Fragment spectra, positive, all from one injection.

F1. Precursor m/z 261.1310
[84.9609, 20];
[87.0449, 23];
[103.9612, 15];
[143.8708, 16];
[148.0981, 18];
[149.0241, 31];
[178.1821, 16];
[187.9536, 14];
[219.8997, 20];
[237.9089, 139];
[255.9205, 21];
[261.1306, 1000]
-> The ion is C10H22NaO6+. This ion alone may not settle the call. Elutes at 56 s.

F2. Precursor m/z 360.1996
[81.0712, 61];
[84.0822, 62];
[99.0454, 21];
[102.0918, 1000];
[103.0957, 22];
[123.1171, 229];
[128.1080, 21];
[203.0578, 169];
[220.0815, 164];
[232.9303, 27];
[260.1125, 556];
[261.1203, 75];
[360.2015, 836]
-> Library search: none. No confident formula. Fragments with one fitting formula: 102.0918 C5H12NO+. Elutes at 54 s.

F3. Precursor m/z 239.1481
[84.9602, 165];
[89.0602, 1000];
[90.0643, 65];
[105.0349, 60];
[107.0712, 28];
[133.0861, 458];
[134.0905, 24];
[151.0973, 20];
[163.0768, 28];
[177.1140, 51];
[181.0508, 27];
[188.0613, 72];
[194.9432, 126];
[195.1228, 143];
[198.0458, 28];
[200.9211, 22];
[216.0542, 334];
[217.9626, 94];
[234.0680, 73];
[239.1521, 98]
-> Best ion formula, uncertain: C10H23O6+. May be an in-source fragment. (p = 0.60). Elutes at 63 s.
Fragment ions: 89.0602 C4H9O2+; 133.0861 C6H13O3+; 195.1228 C8H19O5+ loss of C2H4O; 239.1521 precursor

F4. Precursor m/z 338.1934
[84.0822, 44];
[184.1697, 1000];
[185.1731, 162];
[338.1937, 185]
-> [M+Na]+ of C16H29NO5; a weak lead is COC(=O)CCC(=O)OCCN1C(C)(C)CC(O)CC1(C)C or something close to it. This ion alone may not settle the call. (p = 0.50). Elutes at 65 s.
Fragment ions: 184.1697 C11H22NO+; 338.1937 precursor

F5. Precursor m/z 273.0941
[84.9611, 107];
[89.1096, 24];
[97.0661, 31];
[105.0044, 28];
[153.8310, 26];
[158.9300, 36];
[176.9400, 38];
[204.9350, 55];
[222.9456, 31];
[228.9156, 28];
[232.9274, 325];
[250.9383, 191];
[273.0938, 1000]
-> Likely inorganic or metal-containing ion. (p = 0.80). Elutes at 68 s.

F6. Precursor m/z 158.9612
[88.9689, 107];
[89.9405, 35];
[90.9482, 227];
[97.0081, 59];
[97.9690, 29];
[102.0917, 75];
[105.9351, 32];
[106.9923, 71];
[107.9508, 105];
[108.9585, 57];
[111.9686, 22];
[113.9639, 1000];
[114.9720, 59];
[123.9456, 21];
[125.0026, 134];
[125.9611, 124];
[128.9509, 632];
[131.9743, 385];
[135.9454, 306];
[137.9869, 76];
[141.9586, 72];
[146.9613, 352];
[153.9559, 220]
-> Likely inorganic or metal-containing ion. (p = 0.80). Elutes at 50 s.

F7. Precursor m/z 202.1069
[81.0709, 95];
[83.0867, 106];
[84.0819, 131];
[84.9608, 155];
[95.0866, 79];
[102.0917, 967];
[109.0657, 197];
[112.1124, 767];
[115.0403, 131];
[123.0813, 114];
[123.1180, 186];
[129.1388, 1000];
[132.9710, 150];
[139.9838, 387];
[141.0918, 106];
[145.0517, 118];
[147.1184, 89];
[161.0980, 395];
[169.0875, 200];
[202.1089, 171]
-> Best ion formula, uncertain: C9H16NO4+. A better scan would help confirm this. Elutes at 72 s.

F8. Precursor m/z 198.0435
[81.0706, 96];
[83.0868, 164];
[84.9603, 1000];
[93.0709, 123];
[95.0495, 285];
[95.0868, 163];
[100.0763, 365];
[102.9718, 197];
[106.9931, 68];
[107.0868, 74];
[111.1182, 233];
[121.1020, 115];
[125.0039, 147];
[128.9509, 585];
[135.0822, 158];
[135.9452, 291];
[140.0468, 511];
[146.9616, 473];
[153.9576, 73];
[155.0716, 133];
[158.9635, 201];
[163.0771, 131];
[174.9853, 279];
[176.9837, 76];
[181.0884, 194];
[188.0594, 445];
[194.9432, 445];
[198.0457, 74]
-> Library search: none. No confident formula. Fragments with one fitting formula: 100.0763 C5H10NO+, 95.0495 C6H7O+, 81.0706 C6H9+. Elutes at 69 s.

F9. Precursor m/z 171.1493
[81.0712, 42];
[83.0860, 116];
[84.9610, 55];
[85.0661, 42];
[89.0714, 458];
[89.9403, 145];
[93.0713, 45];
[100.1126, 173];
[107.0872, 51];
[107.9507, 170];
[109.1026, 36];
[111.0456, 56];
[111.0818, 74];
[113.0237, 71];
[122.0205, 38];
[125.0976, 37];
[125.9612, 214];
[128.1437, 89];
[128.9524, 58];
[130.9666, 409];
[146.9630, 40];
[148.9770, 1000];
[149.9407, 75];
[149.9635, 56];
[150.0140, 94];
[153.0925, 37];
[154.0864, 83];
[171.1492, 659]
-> Best ion formula, uncertain: C9H19N2O+. Some main peaks are unassigned, so the spectrum may be mixed. Elutes at 48 s.

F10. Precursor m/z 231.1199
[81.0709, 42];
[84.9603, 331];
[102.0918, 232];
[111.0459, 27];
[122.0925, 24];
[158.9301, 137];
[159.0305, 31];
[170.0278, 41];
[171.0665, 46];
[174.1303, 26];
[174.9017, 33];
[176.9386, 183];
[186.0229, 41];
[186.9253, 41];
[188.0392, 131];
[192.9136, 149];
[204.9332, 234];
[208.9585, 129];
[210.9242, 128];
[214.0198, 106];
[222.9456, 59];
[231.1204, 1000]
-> Best ion formula, uncertain: C9H20NaO5+. This ion alone may not settle the call. Some main peaks are unassigned, so the spectrum may be mixed. Elutes at 66 s.

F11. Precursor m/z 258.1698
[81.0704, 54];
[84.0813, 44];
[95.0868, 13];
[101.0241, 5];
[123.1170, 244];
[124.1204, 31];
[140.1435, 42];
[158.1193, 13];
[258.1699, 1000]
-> C13H24NO4+; most likely C13H20O4 as [M+NH4]+. No structure assigned. (p = 0.80). Elutes at 59 s.
Fragment ions: 81.0704 C6H9+; 95.0868 C7H11+; 258.1699 precursor

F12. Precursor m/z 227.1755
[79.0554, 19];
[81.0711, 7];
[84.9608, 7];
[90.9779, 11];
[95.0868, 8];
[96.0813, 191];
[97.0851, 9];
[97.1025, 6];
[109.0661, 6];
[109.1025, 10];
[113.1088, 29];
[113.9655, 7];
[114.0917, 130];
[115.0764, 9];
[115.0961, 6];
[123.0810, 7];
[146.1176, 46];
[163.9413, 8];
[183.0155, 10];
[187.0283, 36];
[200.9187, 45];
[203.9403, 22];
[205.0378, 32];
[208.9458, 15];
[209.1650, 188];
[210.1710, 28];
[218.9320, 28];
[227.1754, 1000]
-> Best ion formula, uncertain: C12H23N2O2+. (p = 0.65). Elutes at 58 s.
Fragment ions: 79.0554 C6H7+; 96.0813 C6H10N+; 109.1025 C8H13+; 114.0917 C6H12NO+; 115.0764 C6H11O2+; 146.1176 C7H16NO2+ loss of C5H7N; 209.1650 C12H21N2O+ loss of H2O; 227.1754 precursor

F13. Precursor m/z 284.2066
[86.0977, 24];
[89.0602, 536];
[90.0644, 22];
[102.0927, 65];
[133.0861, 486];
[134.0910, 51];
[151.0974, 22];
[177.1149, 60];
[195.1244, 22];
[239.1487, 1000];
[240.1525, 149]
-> Tentatively 3,6,9,12,15-Pentaoxaheptadecan-1-ol, CCOCCOCCOCCOCCOCCO (C12H26O6, [M+NH4]+). Class: Organooxygen compounds. (p = 0.55). Elutes at 63 s.
Fragment ions: 89.0602 C4H9O2+; 133.0861 C6H13O3+; 239.1487 C10H23O6+ loss of C2H7N
Possible structures for C12H26O6 [M+NH4]+ (probability): 3,6,9,12,15-Pentaoxaheptadecan-1-ol, CCOCCOCCOCCOCCOCCO: 0.55; none of these: 0.45

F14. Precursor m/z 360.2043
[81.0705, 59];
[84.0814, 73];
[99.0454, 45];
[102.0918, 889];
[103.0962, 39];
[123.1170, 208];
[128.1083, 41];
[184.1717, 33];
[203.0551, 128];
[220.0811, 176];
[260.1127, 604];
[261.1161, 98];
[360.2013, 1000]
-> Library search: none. No confident formula. Fragments with one fitting formula: 102.0918 C5H12NO+, 84.0814 C5H10N+, 81.0705 C6H9+. Elutes at 59 s.

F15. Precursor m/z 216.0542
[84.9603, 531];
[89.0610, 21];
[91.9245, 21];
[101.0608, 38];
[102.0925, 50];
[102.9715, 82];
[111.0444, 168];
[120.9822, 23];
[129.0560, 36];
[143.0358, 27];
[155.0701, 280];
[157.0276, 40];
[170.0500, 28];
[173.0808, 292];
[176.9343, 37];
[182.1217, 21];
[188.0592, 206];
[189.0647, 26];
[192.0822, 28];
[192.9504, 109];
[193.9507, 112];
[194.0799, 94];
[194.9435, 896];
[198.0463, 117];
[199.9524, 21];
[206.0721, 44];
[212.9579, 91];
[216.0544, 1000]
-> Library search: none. No confident formula. Neutral losses: CO to 188.0592. Fragments with one fitting formula: 111.0444 C6H7O2+. Elutes at 64 s.

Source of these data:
Listed for the study as a whole: Homo sapiens, environmental samples
Mass spectrometer: Orbitrap (Q-Exactive)
Study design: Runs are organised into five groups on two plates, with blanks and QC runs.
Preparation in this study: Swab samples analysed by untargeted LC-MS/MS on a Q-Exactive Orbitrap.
Material: swab
